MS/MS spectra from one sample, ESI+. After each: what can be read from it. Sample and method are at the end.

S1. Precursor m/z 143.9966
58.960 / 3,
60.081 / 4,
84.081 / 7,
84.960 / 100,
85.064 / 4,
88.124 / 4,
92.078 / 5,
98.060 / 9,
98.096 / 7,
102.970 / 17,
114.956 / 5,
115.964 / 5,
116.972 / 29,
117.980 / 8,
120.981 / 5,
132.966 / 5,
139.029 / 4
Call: Likely inorganic or metal-containing ion. RT 1.4 min.

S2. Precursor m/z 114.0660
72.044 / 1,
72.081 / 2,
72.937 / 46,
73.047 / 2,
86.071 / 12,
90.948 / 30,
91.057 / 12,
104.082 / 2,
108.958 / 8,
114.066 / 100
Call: Ion formula probably C4H8N3O+. This spectrum alone may not be enough to confirm it. RT 1.4 min.

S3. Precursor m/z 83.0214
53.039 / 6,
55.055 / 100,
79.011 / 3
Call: Ion formula probably CH4N2NaO+. A better scan would help confirm this. RT 1.4 min.

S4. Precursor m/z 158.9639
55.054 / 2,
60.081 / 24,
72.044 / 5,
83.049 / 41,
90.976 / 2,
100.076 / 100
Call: Likely inorganic or metal-containing ion. A better scan would help confirm this. RT 1.5 min.

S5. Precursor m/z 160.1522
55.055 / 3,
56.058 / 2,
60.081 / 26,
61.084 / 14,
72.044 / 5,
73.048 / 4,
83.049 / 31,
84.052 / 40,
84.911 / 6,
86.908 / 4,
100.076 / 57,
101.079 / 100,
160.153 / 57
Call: Ion formula C8H19N2O+; adduct and structure open. What was isolated is the M+1 isotope of that ion. RT 1.5 min.

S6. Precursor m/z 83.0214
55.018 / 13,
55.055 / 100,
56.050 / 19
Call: Ion formula probably CH4N2NaO+. RT 1.6 min.

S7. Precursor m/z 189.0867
60.081 / 1,
68.050 / 1,
70.065 / 3,
74.071 / 5,
84.081 / 2,
86.060 / 9 C4H8NO+,
115.087 / 1,
116.071 / 4 C5H10NO2+ (C2H3NO2 lost),
130.086 / 4 C6H12NO2+ (CHNO2 lost),
132.065 / 100 C5H10NO3+ (C2H3NO lost),
143.081 / 3,
144.113 / 6,
147.025 / 2,
158.092 / 1,
172.108 / 3,
189.087 / 25 precursor
Call: [M+H]+ of C7H12N2O4; a weak lead is glycyl-hydroxyproline, NCC(=O)N1CC(O)CC1C(=O)O or something close to it. Likely class: Carboxylic acids and derivatives. RT 1.7 min.
Candidates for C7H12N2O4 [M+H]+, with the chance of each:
- glycyl-hydroxyproline, NCC(=O)N1CC(O)CC1C(=O)O (52%)
- 3-(2-aminoacetyl)oxypyrrolidine-2-carboxylic acid, NCC(=O)OC1CCNC1C(=O)O (4%)
- something else (44%)

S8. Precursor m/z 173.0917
61.029 / 1,
81.045 / 5 C4H5N2+ (C3H8O3 lost),
95.060 / 31 C5H7N2+ (C2H6O3 lost),
109.040 / 1,
109.076 / 9 C6H9N2+ (CH2O2 + H2O lost),
111.055 / 3 C5H7N2O+ (C2H6O2 lost),
119.060 / 1,
125.071 / 6 C6H9N2O+ (CH4O2 lost),
137.071 / 32 C7H9N2O+ (2 H2O lost),
155.081 / 32 C7H11N2O2+ (H2O lost),
173.092 / 100 precursor
Call: Tentatively 4-(1H-imidazol-5-yl)butane-1,2,3-triol, OCC(O)C(O)Cc1cnc[nH]1 (C7H12N2O3, [M+H]+). RT 1.7 min.
Candidates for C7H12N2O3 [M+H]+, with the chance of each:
- 4-(1H-imidazol-5-yl)butane-1,2,3-triol, OCC(O)C(O)Cc1cnc[nH]1 (64%)
- something else (36%)

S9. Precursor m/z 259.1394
70.065 / 29 C4H8N+,
82.963 / 16,
84.953 / 15,
95.968 / 17,
116.070 / 28 C5H10NO2+,
125.032 / 82,
130.086 / 23 C6H12NO2+,
144.076 / 74 C5H10N3O2+,
157.011 / 47 C4H3N3O4+•,
167.048 / 20,
241.042 / 23,
259.139 / 100 precursor
Call: C10H19N4O4+; most likely C10H18N4O4 as [M+H]+. No structure assigned. Likely class: Carboxylic acids and derivatives. A better scan would help confirm this. RT 1.7 min.
Candidates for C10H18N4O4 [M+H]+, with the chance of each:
- NC(CCCN=C1NC(=O)C(CCO)N1)C(=O)O (47%)
- CC1(CO)NC(=NCCCC(N)C(=O)O)NC1=O (10%)
- something else (43%)

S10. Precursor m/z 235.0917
56.050 / 5 C3H6N+,
70.029 / 38 C3H4NO+,
74.024 / 15 C2H4NO2+,
74.060 / 32 C3H8NO+,
88.039 / 8 C3H6NO2+,
98.060 / 8 C5H8NO+,
102.055 / 23 C4H8NO2+,
120.065 / 79 C4H10NO3+,
129.029 / 9 C4H5N2O3+,
137.034 / 7 C6H5N2O2+ (C2H10O4 lost),
143.081 / 5 C6H11N2O2+ (C2H4O4 lost),
144.065 / 100 C6H10NO3+ (C2H5NO3 lost),
155.045 / 8 C6H7N2O3+ (C2H8O3 lost),
171.076 / 25 C7H11N2O3+ (CH2O2 + H2O lost),
189.087 / 25 C7H13N2O4+ (CH2O2 lost),
200.055 / 21 C8H10NO5+ (H2O + NH3 lost),
217.081 / 77 C8H13N2O5+ (H2O lost),
235.092 / 21 precursor
Call: [M+H]+ of C8H14N2O6; a weak lead is beta-aspartyl-threonine, CC(O)C(NC(=O)CC(N)C(=O)O)C(=O)O or something close to it. RT 1.8 min.
Candidates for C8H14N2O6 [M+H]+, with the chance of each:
- beta-aspartyl-threonine, CC(O)C(NC(=O)CC(N)C(=O)O)C(=O)O (38%)
- aspartylthreonine, CC(O)C(NC(=O)C(N)CC(=O)O)C(=O)O (9%)
- something else (53%)

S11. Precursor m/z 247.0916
60.044 / 4 C2H6NO+,
68.050 / 2,
86.060 / 10 C4H8NO+,
88.039 / 23 C3H6NO2+,
132.065 / 100 C5H10NO3+,
141.065 / 2,
157.060 / 2,
159.076 / 13 C6H11N2O3+ (C3H4O3 lost),
160.080 / 23,
187.071 / 26 C7H11N2O4+ (C2H4O2 lost),
200.074 / 2,
201.087 / 3,
211.071 / 5 C9H11N2O4+ (2 H2O lost),
212.055 / 41 C9H10NO5+ (H2O + NH3 lost),
218.994 / 2,
229.081 / 19 C9H13N2O5+ (H2O lost),
230.065 / 4,
247.092 / 28 precursor
Call: [M+H]+ of C9H14N2O6; a weak lead is NC(CC(=O)O)C(=O)N1CC(O)CC1C(=O)O or something close to it. Likely class: Carboxylic acids and derivatives. RT 1.9 min.
Candidates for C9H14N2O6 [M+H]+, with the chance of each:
- NC(CC(=O)O)C(=O)N1CC(O)CC1C(=O)O (60%)
- something else (40%)

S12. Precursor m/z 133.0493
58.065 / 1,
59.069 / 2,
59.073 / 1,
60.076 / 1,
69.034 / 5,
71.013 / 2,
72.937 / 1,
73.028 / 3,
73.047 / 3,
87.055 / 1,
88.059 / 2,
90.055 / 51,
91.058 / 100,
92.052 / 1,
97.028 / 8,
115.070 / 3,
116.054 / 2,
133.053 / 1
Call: Ion formula probably C5H9O4+. Much of the strong signal is not assigned to this ion. RT 1.9 min.

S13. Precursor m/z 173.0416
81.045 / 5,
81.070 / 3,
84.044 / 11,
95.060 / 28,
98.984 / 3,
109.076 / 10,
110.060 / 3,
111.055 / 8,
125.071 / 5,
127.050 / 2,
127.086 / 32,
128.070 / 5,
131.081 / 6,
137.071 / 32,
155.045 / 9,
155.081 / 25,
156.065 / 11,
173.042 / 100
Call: Ion formula probably C5H10NaO5+. Another ion of the same compound would help confirm this. RT 1.9 min.

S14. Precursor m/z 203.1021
70.065 / 24 C4H8N+,
86.060 / 4 C4H8NO+,
123.091 / 1,
130.050 / 2,
132.065 / 100 C5H10NO3+ (C3H5NO lost),
140.071 / 9 C7H10NO2+ (CH5NO2 lost),
142.049 / 1,
155.082 / 2,
185.042 / 1,
185.092 / 3,
186.058 / 4,
186.076 / 6 C8H12NO4+ (NH3 lost),
203.102 / 32 precursor
Call: [M+H]+ of C8H14N2O4; a weak lead is H-Ala-Hyp-OH, CC(N)C(=O)N1CC(O)CC1C(=O)O or something close to it. Likely class: Carboxylic acids and derivatives. RT 1.9 min.
Candidates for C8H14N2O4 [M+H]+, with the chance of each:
- H-Ala-Hyp-OH, CC(N)C(=O)N1CC(O)CC1C(=O)O (70%)
- something else (30%)

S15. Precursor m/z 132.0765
58.065 / 2,
59.073 / 2,
87.055 / 3,
90.055 / 100 C3H8NO2+ (CH2N2 lost),
114.066 / 3,
115.050 / 2,
132.077 / 74 precursor
Call: Likely Creatine, CN(CC(=O)O)C(=N)N (C4H9N3O2, [M+H]+). Likely class: Carboxylic acids and derivatives. RT 1.9 min.
Candidates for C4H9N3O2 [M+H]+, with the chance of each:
- Creatine, CN(CC(=O)O)C(=N)N (85%)
- something else (15%)

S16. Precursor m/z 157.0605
82.052 / 2,
83.060 / 5 C4H7N2+ (C2H2O3 lost),
111.055 / 100 C5H7N2O+ (CH2O2 lost),
129.077 / 1,
157.061 / 54 precursor
Call: Likely O=C(O)C(O)Cc1c[nH]cn1 (C6H8N2O3, [M+H]+). Likely class: Azoles. RT 1.9 min.
Candidates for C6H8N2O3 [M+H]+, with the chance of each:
- O=C(O)C(O)Cc1c[nH]cn1 (80%)
- something else (20%)

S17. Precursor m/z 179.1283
60.081 / 6 C3H10N+,
67.054 / 17 C5H7+,
70.065 / 11 C4H8N+,
76.021 / 16,
84.081 / 100 C5H10N+ (C4H5N3 lost),
85.065 / 19,
85.084 / 4,
92.078 / 9,
95.049 / 5,
116.016 / 6,
124.076 / 5,
132.969 / 6,
142.086 / 6,
148.114 / 5,
152.070 / 22,
162.022 / 5,
169.097 / 9,
179.128 / 46 precursor
Call: Ion formula probably C9H15N4+. This spectrum alone may not be enough to confirm it. RT 2.0 min.

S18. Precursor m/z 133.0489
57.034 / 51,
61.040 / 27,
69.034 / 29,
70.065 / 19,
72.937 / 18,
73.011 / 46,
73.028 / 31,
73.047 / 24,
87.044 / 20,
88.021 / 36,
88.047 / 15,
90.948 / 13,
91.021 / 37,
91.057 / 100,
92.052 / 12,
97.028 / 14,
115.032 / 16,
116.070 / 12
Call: Neutral losses: 2 H2O to 97.028, CH2O2 to 87.044, C2H4O2 to 73.028, CH2O2 + H2O to 69.034. By mass alone: 87.044 C4H7O2+, 73.028 C3H5O2+, 70.065 C4H8N+, 69.034 C4H5O+, 57.034 C3H5O+. Commonly read as 70.065 (proline immonium), though other structures fit. RT 2.0 min.

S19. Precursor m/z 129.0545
55.018 / 17 C3H3O+ (C3H6O2 lost),
55.054 / 42 C4H7+ (C2H2O3 lost),
55.935 / 9,
57.034 / 25 C3H5O+ (C3H4O2 lost),
69.034 / 20 C4H5O+ (C2H4O2 lost),
71.013 / 10 C3H3O2+ (C3H6O lost),
71.049 / 7 C4H7O+ (C2H2O2 lost),
81.033 / 12 C5H5O+ (CH4O2 lost),
83.013 / 13 C4H3O2+ (C2H6O lost),
83.049 / 80 C5H7O+ (CH2O2 lost),
83.060 / 100,
84.044 / 12,
85.028 / 15 C4H5O2+ (C2H4O lost),
99.044 / 14 C5H7O2+ (CH2O lost),
111.007 / 12,
111.044 / 80 C6H7O2+ (H2O lost),
119.030 / 15,
129.054 / 72 precursor
Call: Ion formula C6H9O3+; adduct and structure open. RT 2.0 min.
Candidates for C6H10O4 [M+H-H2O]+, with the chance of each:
- Isosorbide, OC1COC2C(O)COC12 (11%)
- something else (89%)

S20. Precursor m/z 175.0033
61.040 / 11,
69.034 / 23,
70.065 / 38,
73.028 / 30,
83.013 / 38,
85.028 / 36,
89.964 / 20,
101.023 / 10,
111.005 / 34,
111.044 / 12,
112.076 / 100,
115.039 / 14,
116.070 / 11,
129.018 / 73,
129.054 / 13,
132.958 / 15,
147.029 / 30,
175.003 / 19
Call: By mass alone: 101.023 C4H5O3+. RT 2.0 min.

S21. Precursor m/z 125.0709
55.018 / 3 C3H3O+ (C3H6N2 lost),
63.007 / 2,
64.986 / 2,
69.033 / 5 C4H5O+ (C2H4N2 lost),
69.070 / 2 C5H9+ (CN2O lost),
79.018 / 5 C5H3O+ (CH6N2 lost),
79.054 / 8,
80.049 / 3 C5H6N+ (CH3NO lost),
82.065 / 5 C5H8N+ (HNCO lost),
84.044 / 4 C4H6NO+ (C2H3N lost),
96.068 / 17,
97.028 / 22,
97.065 / 9,
97.076 / 32 C5H9N2+ (CO lost),
106.996 / 5,
107.049 / 3,
108.044 / 7 C6H6NO+ (NH3 lost),
125.071 / 100 precursor
Call: C6H9N2O+; most likely C6H8N2O as [M+H]+. No structure assigned. RT 2.1 min.

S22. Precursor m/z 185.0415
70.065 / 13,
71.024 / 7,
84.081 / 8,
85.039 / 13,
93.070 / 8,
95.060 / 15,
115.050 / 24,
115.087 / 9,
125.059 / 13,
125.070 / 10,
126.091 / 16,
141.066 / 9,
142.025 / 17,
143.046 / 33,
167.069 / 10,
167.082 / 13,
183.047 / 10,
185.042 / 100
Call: By mass alone: 115.050 C4H7N2O2+. RT 2.1 min.

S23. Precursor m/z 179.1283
60.081 / 6 C3H10N+,
67.054 / 16 C5H7+,
70.065 / 10 C4H8N+,
84.081 / 100 C5H10N+ (C4H5N3 lost),
85.065 / 21,
92.078 / 10,
95.049 / 5,
116.974 / 9,
124.076 / 6,
132.969 / 21,
134.985 / 6,
142.086 / 7,
148.114 / 6,
150.980 / 13,
152.070 / 23,
160.964 / 6,
169.097 / 6,
179.128 / 43 precursor
Call: Ion formula probably C9H15N4+. This spectrum alone may not be enough to confirm it. RT 2.1 min.

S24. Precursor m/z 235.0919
70.029 / 23 C3H4NO+,
74.024 / 13 C2H4NO2+,
74.060 / 23 C3H8NO+,
88.039 / 13 C3H6NO2+,
102.055 / 24 C4H8NO2+,
120.065 / 71 C4H10NO3+,
122.027 / 6,
129.029 / 13 C4H5N2O3+,
137.034 / 9 C6H5N2O2+ (C2H10O4 lost),
144.065 / 100 C6H10NO3+ (C2H5NO3 lost),
155.045 / 7 C6H7N2O3+ (C2H8O3 lost),
171.076 / 20 C7H11N2O3+ (CH2O2 + H2O lost),
172.097 / 35,
189.087 / 18 C7H13N2O4+ (CH2O2 lost),
189.123 / 6,
200.055 / 28 C8H10NO5+ (H2O + NH3 lost),
217.082 / 85 C8H13N2O5+ (H2O lost),
235.092 / 8 precursor
Call: [M+H]+ of C8H14N2O6; a weak lead is beta-aspartyl-threonine, CC(O)C(NC(=O)CC(N)C(=O)O)C(=O)O or something close to it. RT 2.1 min.
Candidates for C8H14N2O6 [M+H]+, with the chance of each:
- beta-aspartyl-threonine, CC(O)C(NC(=O)CC(N)C(=O)O)C(=O)O (38%)
- aspartylthreonine, CC(O)C(NC(=O)C(N)CC(=O)O)C(=O)O (9%)
- something else (53%)

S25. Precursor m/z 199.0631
55.018 / 8 C3H3O+,
57.034 / 15 C3H5O+,
69.034 / 28 C4H5O+,
71.013 / 8 C3H3O2+,
71.049 / 29 C4H7O+,
74.096 / 58,
81.033 / 35 C5H5O+,
82.041 / 8,
99.044 / 82 C5H7O2+,
100.076 / 22,
117.054 / 24 C5H9O3+ (CH6O2S lost),
135.065 / 7 C5H11O4+ (CH4OS lost),
153.065 / 7,
157.060 / 8,
163.041 / 9 C6H11O3S+ (2 H2O lost),
171.087 / 11,
181.052 / 36 C6H13O4S+ (H2O lost),
199.063 / 100 precursor
Call: Ion formula probably C6H15O5S+. RT 2.1 min.
Candidates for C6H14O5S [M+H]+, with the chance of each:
- 5-methylsulfanyloxypentane-1,2,3,4-tetrol, CSOCC(O)C(O)C(O)CO (19%)
- CS(=O)CC(O)C(O)C(O)CO (in silico) (11%)
- something else (70%)

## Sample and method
Sample origin: Homo sapiens
Method: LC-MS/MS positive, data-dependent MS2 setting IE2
Treatment: nonsmokers
Material: urine
Data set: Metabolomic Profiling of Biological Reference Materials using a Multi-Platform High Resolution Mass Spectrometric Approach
